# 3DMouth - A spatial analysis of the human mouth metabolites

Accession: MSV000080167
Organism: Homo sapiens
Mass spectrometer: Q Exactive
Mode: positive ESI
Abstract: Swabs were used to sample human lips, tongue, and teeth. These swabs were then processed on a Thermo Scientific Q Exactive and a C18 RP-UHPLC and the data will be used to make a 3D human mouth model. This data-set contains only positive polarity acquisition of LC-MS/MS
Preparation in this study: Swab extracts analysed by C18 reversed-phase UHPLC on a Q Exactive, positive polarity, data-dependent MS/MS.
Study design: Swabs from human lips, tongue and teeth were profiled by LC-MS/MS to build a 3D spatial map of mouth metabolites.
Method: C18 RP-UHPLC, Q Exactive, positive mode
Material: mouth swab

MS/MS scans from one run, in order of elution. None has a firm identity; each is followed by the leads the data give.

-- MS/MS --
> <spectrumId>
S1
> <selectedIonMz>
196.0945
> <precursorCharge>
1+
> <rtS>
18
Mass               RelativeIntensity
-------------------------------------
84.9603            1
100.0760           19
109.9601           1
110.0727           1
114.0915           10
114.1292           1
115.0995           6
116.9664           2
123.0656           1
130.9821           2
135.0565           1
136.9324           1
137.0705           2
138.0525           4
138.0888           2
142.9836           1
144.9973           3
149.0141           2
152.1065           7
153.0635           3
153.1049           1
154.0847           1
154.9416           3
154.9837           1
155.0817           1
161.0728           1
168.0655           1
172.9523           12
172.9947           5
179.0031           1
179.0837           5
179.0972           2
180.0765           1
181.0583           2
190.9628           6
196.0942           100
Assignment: The ion is C8H15NNaO3+. Another ion of the same compound would help confirm this.

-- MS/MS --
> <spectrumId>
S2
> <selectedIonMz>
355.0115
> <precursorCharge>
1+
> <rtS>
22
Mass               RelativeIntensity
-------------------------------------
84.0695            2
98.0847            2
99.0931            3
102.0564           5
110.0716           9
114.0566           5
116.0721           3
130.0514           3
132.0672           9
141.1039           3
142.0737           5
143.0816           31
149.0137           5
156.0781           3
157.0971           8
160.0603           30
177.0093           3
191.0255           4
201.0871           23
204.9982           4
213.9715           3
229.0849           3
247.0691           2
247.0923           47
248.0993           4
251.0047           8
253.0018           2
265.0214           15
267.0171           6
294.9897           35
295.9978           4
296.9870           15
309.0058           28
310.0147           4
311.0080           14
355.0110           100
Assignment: Small ions: 143.0816 C6H11N2O2+, 110.0716 C5H8N3+. Possible markers: 110.0716 (histidine immonium).

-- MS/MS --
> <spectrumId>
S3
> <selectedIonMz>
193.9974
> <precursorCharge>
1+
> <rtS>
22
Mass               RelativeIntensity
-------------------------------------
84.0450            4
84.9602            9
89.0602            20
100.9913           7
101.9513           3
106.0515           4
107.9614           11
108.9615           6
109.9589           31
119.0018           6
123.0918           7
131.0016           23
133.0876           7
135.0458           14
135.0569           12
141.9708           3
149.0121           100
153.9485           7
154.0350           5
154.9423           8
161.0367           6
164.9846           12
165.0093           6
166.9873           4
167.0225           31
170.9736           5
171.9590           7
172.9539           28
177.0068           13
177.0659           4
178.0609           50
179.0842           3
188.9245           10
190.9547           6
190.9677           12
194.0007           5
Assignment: Unknown.

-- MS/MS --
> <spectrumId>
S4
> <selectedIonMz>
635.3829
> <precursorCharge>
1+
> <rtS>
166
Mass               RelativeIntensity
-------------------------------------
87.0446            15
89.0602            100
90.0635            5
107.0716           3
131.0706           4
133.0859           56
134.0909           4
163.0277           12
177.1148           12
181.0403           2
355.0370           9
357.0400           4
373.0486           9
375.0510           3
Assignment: Ion formula probably C28H59O15+. Another ion of the same compound would help confirm this. (p = 0.56).
Peak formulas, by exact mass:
- 87.0446 C4H7O2+
- 89.0602 C4H9O2+
- 131.0706 C6H11O3+

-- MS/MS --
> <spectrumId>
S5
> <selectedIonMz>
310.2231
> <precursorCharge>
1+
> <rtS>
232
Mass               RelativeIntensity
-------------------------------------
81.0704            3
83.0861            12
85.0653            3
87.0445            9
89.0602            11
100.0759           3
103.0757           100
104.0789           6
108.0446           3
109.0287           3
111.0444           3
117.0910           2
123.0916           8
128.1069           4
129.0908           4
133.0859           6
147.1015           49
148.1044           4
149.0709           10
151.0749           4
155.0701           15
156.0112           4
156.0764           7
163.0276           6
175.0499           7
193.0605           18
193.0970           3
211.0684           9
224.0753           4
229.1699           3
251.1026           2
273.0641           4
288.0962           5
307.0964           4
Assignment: Small ions: 123.0916 C7H11N2+, 103.0757 C5H11O2+, 89.0602 C4H9O2+, 87.0445 C4H7O2+, 83.0861 C6H11+. Formula candidates: C14H32NO6+, score 0.46.

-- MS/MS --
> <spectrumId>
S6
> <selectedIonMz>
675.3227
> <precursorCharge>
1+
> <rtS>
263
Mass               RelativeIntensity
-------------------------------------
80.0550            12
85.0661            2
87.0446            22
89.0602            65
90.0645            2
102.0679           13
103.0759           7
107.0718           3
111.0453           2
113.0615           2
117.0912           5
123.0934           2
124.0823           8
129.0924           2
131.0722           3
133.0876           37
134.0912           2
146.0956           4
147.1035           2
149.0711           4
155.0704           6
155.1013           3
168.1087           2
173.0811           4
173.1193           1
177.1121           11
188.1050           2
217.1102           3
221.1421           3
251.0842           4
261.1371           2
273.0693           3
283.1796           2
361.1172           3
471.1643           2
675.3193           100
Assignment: Ion formula probably C30H52NaO15+. Another ion of the same compound would help confirm this. (p = 0.61).
Peak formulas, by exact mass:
- 87.0446 C4H7O2+
- 89.0602 C4H9O2+
- 103.0759 C5H11O2+
- 117.0912 C6H13O2+
- 173.0811 C8H13O4+
- 177.1121 C8H17O4+
- 675.3193 C30H52NaO15+ (precursor)

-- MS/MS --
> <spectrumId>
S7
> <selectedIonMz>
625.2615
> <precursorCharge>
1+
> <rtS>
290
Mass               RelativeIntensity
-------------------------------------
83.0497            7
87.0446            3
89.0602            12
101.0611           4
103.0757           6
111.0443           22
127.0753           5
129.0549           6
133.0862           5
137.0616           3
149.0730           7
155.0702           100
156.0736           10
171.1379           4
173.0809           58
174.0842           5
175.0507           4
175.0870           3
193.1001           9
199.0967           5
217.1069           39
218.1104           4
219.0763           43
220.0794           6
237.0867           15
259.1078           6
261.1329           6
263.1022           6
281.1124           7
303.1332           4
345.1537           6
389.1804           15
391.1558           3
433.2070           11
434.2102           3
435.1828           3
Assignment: Small ions: 129.0549 C6H9O3+, 111.0443 C6H7O2+, 103.0757 C5H11O2+, 89.0602 C4H9O2+, 83.0497 C5H7O+.

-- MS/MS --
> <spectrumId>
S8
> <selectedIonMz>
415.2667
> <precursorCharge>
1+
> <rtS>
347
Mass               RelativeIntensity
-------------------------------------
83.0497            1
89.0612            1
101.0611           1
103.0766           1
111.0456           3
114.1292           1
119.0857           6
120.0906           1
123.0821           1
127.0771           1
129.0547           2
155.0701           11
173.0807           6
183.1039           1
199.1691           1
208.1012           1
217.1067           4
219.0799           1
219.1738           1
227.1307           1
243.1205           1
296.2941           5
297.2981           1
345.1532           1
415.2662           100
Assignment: Small ions: 119.0857 C9H11+, 83.0497 C5H7O+.

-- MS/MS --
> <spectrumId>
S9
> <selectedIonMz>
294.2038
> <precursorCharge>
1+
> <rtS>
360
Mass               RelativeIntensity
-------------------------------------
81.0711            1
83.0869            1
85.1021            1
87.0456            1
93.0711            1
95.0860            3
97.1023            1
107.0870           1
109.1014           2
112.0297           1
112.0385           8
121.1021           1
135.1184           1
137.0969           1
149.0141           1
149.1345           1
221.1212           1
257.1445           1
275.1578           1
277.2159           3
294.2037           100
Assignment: The ion is C15H29NNaO3+. Another ion of the same compound would help confirm this.

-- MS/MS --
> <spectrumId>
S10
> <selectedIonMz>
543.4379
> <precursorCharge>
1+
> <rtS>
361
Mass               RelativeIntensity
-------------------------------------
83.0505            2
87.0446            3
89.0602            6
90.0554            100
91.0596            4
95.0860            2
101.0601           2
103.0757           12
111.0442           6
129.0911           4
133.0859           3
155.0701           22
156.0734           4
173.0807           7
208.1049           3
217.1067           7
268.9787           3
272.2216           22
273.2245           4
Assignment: Small ions: 111.0442 C6H7O2+, 103.0757 C5H11O2+, 90.0554 C3H8NO2+, 89.0602 C4H9O2+. Formula candidates: C30H59N2O6+, score 0.15.

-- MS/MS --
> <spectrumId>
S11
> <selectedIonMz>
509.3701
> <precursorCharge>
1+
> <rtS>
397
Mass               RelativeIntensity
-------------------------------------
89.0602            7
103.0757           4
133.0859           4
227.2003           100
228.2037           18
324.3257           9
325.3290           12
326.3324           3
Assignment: Tentatively CCCCCCCCCCCC(=O)OCCOCCOCCOCCOCCOCCOCCO or a related isomer (C26H52O9, [M+H]+). (p = 0.57).
Candidates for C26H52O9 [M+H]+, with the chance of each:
- CCCCCCCCCCCC(=O)OCCOCCOCCOCCOCCOCCOCCO, p=0.57
- none of these, p=0.43
Peak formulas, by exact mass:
- 89.0602 C4H9O2+
- 227.2003 C14H27O2+

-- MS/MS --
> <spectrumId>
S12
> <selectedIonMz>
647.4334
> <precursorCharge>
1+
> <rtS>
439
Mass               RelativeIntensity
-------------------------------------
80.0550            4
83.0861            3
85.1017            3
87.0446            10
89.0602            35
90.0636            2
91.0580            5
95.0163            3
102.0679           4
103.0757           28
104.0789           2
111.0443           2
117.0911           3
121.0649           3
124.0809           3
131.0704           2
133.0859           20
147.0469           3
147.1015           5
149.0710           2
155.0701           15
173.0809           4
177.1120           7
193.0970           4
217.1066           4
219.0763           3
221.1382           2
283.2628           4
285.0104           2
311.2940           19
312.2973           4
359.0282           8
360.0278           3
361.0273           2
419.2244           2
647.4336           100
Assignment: Tentatively CCCCCCCCCCCCCC(=O)OCCOCCOCCOCCOCCOCCOCCOCCOCCO or a related isomer (C32H64O11, [M+Na]+). Another ion of the same compound would help confirm this. (p = 0.56).
Peak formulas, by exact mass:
- 83.0861 C6H11+
- 85.1017 C6H13+
- 87.0446 C4H7O2+
- 89.0602 C4H9O2+
- 103.0757 C5H11O2+
- 111.0443 C6H7O2+
- 117.0911 C6H13O2+
- 121.0649 C8H9O+
- 131.0704 C6H11O3+
- 147.1015 C7H15O3+
- 173.0809 C8H13O4+
- 177.1120 C8H17O4+
- 217.1066 C10H17O5+
- 221.1382 C10H21O5+
- 283.2628 C18H35O2+
- 311.2940 C20H39O2+
- 419.2244 C18H36NaO9+
- 647.4336 C32H64NaO11+ (precursor)

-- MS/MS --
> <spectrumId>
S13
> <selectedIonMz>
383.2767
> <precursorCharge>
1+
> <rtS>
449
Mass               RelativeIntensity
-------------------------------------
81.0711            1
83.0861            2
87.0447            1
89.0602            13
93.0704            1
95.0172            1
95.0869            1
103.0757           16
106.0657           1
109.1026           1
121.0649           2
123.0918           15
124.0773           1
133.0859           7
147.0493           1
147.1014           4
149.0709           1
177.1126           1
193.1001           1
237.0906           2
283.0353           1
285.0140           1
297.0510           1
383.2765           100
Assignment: [M+Na]+ of C20H40O5; probably 2-[2-(2-hydroxyethoxy)ethoxy]ethyl tetradecanoate, CCCCCCCCCCCCCC(=O)OCCOCCOCCO or a near isomer. Likely class: Fatty Acyls. Another ion of the same compound would help confirm this. (p = 0.70).
Peak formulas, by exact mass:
- 83.0861 C6H11+
- 87.0447 C4H7O2+
- 93.0704 C7H9+
- 103.0757 C5H11O2+
- 121.0649 C8H9O+
- 147.1014 C7H15O3+
- 383.2765 C20H40NaO5+ (precursor)

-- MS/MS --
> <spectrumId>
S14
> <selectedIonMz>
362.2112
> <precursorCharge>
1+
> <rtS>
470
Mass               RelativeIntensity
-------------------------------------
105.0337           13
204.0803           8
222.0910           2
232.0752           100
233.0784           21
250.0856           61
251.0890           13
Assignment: The ion is C24H28NO2+.

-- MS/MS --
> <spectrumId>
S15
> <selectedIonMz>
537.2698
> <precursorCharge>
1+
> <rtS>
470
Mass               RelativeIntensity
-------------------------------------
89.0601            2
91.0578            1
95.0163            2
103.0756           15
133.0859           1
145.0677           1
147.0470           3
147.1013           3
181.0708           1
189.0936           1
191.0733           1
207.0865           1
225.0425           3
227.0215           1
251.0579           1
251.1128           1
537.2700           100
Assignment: Small ions: 103.0756 C5H11O2+, 89.0601 C4H9O2+.
